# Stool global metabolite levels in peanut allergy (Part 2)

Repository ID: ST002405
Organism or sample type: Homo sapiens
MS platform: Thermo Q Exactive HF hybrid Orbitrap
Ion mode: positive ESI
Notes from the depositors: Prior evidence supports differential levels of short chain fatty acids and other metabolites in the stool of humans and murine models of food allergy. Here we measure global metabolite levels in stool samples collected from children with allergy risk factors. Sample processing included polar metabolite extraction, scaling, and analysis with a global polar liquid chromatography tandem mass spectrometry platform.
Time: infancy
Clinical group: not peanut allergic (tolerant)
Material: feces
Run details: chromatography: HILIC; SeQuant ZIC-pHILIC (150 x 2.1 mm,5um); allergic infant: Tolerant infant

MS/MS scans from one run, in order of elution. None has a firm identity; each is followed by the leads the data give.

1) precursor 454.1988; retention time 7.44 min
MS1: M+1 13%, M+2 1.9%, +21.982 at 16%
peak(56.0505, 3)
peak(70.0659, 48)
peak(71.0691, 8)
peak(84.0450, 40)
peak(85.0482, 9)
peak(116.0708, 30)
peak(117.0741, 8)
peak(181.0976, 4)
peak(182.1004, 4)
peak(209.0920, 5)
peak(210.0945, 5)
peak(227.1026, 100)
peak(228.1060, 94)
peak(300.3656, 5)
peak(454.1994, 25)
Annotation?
Small ions: 116.0708 C5H10NO2+, 84.0450 C4H6NO+, 70.0659 C4H8N+.

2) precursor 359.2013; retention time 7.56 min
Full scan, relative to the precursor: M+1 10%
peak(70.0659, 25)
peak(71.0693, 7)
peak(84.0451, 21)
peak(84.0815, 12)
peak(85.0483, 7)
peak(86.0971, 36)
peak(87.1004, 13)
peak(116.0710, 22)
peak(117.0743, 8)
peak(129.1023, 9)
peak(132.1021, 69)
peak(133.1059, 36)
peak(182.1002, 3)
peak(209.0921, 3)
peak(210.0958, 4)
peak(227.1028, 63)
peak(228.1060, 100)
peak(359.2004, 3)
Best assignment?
Ion C16H28N3O6+, likely [M+H]+ of C16H27N3O6; structure open. What was isolated is the M+1 isotope of that ion.

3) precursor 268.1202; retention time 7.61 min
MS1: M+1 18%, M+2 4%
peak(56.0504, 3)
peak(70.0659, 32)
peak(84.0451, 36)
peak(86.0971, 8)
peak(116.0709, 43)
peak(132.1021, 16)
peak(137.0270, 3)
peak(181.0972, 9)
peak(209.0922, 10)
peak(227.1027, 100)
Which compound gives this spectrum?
Small ions: 132.1021 C6H14NO2+, 116.0709 C5H10NO2+, 86.0971 C5H12N+, 84.0451 C4H6NO+, 70.0659 C4H8N+.

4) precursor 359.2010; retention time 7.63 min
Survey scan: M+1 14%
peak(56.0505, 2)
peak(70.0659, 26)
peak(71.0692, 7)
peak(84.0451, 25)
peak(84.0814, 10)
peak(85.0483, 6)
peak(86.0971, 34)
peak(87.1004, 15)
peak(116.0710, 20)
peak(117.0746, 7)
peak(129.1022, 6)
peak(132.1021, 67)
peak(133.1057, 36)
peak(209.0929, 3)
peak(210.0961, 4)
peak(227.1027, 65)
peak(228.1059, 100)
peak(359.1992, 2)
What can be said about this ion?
Ion C16H28N3O6+, likely [M+H]+ of C16H27N3O6; structure open. Class: Carboxylic acids and derivatives. What was isolated is the M+1 isotope of that ion.

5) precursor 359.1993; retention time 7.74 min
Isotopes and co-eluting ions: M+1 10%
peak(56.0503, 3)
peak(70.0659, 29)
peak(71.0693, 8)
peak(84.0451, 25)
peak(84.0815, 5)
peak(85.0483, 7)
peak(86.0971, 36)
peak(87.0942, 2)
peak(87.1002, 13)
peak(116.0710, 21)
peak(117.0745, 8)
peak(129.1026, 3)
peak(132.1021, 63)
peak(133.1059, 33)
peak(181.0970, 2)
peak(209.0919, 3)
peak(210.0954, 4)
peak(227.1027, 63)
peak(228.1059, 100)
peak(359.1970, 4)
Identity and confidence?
Small ions: 132.1021 C6H14NO2+, 116.0710 C5H10NO2+, 86.0971 C5H12N+, 84.0815 C5H10N+, 84.0451 C4H6NO+, 70.0659 C4H8N+. Ranked ion formulas (unconfirmed): C17H31N2O4S+, score 0.10.

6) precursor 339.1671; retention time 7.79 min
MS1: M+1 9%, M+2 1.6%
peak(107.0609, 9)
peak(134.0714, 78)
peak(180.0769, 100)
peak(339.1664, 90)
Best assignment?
Ion formula probably C15H23N4O5+.
Assigned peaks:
- 107.0609 = C6H7N2+
- 134.0714 = C7H8N3+
- 180.0769 = C8H10N3O2+ (loss of C7H13NO3)
- 339.1664 = C15H23N4O5+ precursor

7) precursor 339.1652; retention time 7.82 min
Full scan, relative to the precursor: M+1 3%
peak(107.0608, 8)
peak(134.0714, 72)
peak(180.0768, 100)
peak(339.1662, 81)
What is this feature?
Ion formula probably C15H23N4O5+.
Assigned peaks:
- 107.0608 = C6H7N2+
- 134.0714 = C7H8N3+
- 180.0768 = C8H10N3O2+ (loss of C7H13NO3)
- 339.1662 = C15H23N4O5+ precursor

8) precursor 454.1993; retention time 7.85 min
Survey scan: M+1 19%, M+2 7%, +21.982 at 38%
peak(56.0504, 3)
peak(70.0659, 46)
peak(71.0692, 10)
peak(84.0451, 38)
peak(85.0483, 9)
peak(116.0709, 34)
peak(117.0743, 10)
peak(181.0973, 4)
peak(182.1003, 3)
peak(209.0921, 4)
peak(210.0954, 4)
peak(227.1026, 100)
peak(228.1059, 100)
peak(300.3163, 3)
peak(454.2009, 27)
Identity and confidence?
Ion formula probably C20H29N4O8+. What was isolated is the M+1 isotope of that ion.

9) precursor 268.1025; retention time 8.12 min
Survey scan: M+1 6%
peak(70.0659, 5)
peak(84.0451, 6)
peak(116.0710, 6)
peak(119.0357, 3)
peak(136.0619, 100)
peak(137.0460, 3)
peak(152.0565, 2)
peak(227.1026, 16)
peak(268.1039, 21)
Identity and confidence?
Ion formula probably C9H18NO8+. This spectrum alone may not be enough to confirm it.

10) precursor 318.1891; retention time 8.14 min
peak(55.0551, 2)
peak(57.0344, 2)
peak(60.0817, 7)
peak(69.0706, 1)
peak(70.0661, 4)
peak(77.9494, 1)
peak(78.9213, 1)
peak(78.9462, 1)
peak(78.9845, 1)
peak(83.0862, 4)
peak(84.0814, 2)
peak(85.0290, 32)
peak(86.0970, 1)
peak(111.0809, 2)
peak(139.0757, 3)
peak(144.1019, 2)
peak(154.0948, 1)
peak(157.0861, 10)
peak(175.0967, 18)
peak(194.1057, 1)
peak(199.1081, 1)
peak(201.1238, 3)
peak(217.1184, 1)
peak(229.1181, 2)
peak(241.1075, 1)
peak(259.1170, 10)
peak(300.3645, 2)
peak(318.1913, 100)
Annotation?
A weak lead: CAR 8:1;O2, C15H27NO6, [M+H]+. The spectrum may be mixed.
Assigned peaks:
- 55.0551 = C4H7+
- 57.0344 = C3H5O+
- 60.0817 = C3H10N+
- 70.0661 = C4H8N+
- 83.0862 = C6H11+
- 84.0814 = C5H10N+
- 85.0290 = C4H5O2+
- 111.0809 = C7H11O+
- 139.0757 = C8H11O2+ (loss of C7H17NO4)
- 144.1019 = C7H14NO2+ (loss of C8H14O4)
- 157.0861 = C8H13O3+ (loss of C7H15NO3)
- 175.0967 = C8H15O4+ (loss of C7H13NO2)
- 259.1170 = C12H19O6+ (loss of C3H9N)
- 318.1913 = C15H28NO6+ precursor

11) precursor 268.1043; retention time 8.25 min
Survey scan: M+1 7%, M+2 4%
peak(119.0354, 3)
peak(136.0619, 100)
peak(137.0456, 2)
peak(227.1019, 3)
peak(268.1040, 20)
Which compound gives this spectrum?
[M+H]+ of C10H13N5O4; probably Adenosine, Nc1ncnc2c1ncn2C1OC(CO)C(O)C1O or a near isomer.
Ranked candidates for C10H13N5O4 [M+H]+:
- Adenosine, Nc1ncnc2c1ncn2C1OC(CO)C(O)C1O, p=42%
- none of these, p=58%
Assigned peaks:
- 136.0619 = C5H6N5+ (loss of C5H8O4)
- 268.1040 = C10H14N5O4+ precursor

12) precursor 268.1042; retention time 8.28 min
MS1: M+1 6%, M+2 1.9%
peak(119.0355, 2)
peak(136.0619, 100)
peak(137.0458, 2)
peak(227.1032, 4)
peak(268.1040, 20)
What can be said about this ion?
[M+H]+ of C10H13N5O4; a weak lead is Adenosine, Nc1ncnc2c1ncn2C1OC(CO)C(O)C1O or something close to it.
Ranked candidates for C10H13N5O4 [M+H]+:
- Adenosine, Nc1ncnc2c1ncn2C1OC(CO)C(O)C1O, p=30%
- none of these, p=70%
Assigned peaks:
- 136.0619 = C5H6N5+ (loss of C5H8O4)
- 268.1040 = C10H14N5O4+ precursor

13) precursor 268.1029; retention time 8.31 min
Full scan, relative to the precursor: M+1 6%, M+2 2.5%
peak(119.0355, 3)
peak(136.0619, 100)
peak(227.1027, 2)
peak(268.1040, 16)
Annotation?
Ion formula C10H14N5O4+; adduct and structure open. This scan alone may not settle the call.
Ranked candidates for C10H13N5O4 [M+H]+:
- Adenosine, Nc1ncnc2c1ncn2C1OC(CO)C(O)C1O, p=27%
- none of these, p=73%
Assigned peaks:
- 136.0619 = C5H6N5+ (loss of C5H8O4)
- 268.1040 = C10H14N5O4+ precursor

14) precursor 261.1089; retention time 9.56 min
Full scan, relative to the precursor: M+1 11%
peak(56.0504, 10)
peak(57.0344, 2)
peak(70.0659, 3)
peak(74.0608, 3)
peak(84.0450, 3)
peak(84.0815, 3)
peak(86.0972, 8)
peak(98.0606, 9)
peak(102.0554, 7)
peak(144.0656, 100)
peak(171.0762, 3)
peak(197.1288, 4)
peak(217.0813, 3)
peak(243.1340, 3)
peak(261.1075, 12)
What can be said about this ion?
Ion C10H17N2O6+, likely [M+H]+ of C10H16N2O6; structure open.
Assigned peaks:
- 56.0504 = C3H6N+
- 86.0972 = C5H12N+ (loss of C5H5NO6)
- 98.0606 = C5H8NO+ (loss of C5H9NO5)
- 102.0554 = C4H8NO2+ (loss of C6H9NO4)
- 144.0656 = C6H10NO3+ (loss of C4H7NO3)
- 261.1075 = C10H17N2O6+ precursor

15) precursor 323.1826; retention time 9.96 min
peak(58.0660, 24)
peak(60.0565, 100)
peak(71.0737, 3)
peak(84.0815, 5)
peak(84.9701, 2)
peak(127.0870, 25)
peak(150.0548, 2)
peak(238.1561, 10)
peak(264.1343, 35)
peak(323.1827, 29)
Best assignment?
Ion formula probably C14H23N6O3+.
Assigned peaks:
- 58.0660 = C3H8N+
- 84.0815 = C5H10N+
- 127.0870 = C6H11N2O+ (loss of C8H12N4O2)
- 238.1561 = C12H20N3O2+ (loss of C2H3N3O)
- 264.1343 = C13H18N3O3+ (loss of CH5N3)
- 323.1827 = C14H23N6O3+ precursor

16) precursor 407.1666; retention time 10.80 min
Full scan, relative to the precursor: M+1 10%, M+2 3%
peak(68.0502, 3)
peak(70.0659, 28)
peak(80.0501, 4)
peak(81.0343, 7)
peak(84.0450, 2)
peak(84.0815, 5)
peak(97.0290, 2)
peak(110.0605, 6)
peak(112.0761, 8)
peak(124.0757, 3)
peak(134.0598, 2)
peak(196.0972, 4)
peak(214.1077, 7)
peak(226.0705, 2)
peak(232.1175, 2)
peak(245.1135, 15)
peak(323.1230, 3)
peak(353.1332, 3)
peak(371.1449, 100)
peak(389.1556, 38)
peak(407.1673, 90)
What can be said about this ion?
Ion C16H27N2O10+, likely [M+H]+ of C16H26N2O10; structure open. Class: Carboxylic acids and derivatives.
Ranked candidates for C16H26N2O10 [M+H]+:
- O=C(O)CCC(NC(=O)C1CCCN1CC(=O)C(O)C(O)C(O)CO)C(=O)O (in silico), p=9%
- O=C(O)CCC(NC(=O)C1CCCN1CC1(O)OC(CO)C(O)C1O)C(=O)O (in silico), p=6%
- C=CC(=CNC(=O)C(O)CC(NC1(CO)OCC(O)C(O)C1O)C(=O)O)CO, p=3%
- none of these, p=82%
Assigned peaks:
- 70.0659 = C4H8N+
- 80.0501 = C5H6N+
- 81.0343 = C5H5O+
- 84.0815 = C5H10N+
- 110.0605 = C6H8NO+
- 112.0761 = C6H10NO+
- 196.0972 = C10H14NO3+
- 214.1077 = C10H16NO4+ (loss of C6H11NO6)
- 245.1135 = C10H17N2O5+ (loss of C6H10O5)
- 371.1449 = C16H23N2O8+ (loss of 2 H2O)
- 389.1556 = C16H25N2O9+ (loss of H2O)
- 407.1673 = C16H27N2O10+ precursor
